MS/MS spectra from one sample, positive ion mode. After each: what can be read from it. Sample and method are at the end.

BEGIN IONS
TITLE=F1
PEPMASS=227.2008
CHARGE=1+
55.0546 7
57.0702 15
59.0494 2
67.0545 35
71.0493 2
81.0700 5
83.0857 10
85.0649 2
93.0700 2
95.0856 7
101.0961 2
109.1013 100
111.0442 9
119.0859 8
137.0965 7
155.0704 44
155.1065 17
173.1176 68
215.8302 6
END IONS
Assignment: Likely formula C14H26O2 ([M+H]+, ion C14H27O2+). A better scan would help confirm this. RT = 55 s Collision energy 30.

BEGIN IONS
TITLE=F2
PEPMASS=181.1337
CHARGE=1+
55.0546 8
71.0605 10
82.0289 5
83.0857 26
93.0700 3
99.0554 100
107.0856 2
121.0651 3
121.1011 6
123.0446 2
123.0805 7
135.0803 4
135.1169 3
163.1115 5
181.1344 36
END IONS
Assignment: Peaks explained: 123.0805 C8H11O+, 121.1011 C9H13+, 99.0554 C4H7N2O+, 83.0857 C6H11+, 71.0605 C3H7N2+, 55.0546 C4H7+. Likely formula C10H16N2O ([M+H]+, ion C10H17N2O+). RT = 60 s Collision energy 30.
Possible structures for C10H16N2O [M+H]+ (probability): 3-cyano-N-cyclohexylpropanamide, N#CCCC(=O)NC1CCCCC1: 35% | not listed: 65%

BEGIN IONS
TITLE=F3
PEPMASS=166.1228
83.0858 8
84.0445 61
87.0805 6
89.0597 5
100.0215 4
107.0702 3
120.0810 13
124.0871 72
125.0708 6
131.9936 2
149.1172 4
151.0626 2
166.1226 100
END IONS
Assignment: The ion is C10H16NO+. The spectrum may be mixed. RT = 65 s Collision energy 30.

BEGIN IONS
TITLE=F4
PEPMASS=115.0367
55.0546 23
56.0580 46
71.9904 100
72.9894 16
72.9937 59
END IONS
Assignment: Unknown. The spectrum may be mixed. RT = 68 s Collision energy 30.

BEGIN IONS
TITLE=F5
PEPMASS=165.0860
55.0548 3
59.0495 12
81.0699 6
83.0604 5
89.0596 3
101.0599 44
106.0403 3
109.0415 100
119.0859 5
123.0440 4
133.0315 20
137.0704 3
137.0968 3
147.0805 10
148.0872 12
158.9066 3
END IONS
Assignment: Small ions: 59.0495 C3H7O+. RT = 75 s Collision energy 30.

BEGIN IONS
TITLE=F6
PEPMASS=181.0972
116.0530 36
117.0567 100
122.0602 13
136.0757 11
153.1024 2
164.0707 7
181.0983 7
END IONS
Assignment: Tentative composition C9H13N2O2+. This spectrum alone may not be enough to confirm it. The spectrum may be mixed. RT = 89 s Collision energy 30.

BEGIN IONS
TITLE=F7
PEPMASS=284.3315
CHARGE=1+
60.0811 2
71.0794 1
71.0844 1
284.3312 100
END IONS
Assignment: The ion is C19H42N+. A better scan would help confirm this. RT = 90 s Collision energy 30.
Possible structures for C19H42N [M]+ (probability): cetrimonium, CCCCCCCCCCCCCCCC[N+](C)(C)C: 30% | not listed: 70%

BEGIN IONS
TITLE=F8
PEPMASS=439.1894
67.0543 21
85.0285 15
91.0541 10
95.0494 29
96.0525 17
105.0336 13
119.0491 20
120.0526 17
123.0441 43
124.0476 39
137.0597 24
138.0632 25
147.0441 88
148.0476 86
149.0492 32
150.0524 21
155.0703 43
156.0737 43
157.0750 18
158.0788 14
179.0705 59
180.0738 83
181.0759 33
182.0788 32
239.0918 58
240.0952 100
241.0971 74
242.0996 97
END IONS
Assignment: Small ions: 155.0703 C8H11O3+, 123.0441 C7H7O2+, 95.0494 C6H7O+. RT = 122 s Collision energy 30.

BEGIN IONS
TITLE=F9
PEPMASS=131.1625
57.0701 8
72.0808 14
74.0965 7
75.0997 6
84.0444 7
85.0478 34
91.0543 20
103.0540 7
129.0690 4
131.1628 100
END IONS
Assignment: The ion is C8H20N+. What was isolated is the M+1 isotope of that ion. RT = 132 s Collision energy 30.

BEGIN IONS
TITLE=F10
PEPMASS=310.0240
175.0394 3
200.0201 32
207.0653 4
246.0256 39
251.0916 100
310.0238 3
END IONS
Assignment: Peaks explained: 246.0256 C9H12NO3S2+, 200.0201 C8H10NOS2+. Likely formula C10H15NO4S3 ([M+H]+, ion C10H16NO4S3+). Some main peaks are unassigned, so the spectrum may be mixed. The spectrum may be mixed. RT = 142 s Collision energy 30.

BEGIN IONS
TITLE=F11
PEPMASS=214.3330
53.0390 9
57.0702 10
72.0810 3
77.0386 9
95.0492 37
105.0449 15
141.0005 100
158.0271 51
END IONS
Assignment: No annotation. The spectrum may be mixed. RT = 173 s Collision energy 30.

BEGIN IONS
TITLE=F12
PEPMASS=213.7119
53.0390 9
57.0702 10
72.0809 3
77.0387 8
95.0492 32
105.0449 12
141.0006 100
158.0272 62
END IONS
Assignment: No annotation. The spectrum may be mixed. RT = 174 s Collision energy 30.

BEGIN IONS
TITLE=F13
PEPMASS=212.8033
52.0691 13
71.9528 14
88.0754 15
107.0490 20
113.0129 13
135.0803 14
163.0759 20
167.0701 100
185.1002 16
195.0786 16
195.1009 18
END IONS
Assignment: Unassigned. RT = 179 s Collision energy 30.

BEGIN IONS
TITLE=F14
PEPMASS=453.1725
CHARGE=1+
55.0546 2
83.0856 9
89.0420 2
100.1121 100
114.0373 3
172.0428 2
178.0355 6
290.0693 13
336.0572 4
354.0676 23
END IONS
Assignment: Tentative formulas, best first: C18H33N2O7S2+ (score 0.09, explains 100%). Small ions: 100.1121 C6H14N+, 83.0856 C6H11+. RT = 194 s Collision energy 30.

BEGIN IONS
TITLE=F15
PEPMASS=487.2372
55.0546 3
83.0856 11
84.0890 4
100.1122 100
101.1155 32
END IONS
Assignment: Small ions: 100.1122 C6H14N+, 83.0856 C6H11+. RT = 195 s Collision energy 30.

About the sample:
Sample origin: Arabidopsis thaliana
Acquired on: Thermo Q Exactive HF hybrid Orbitrap
Run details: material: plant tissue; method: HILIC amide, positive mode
Study: Arabidopsis Nit1 knockout metabolomics
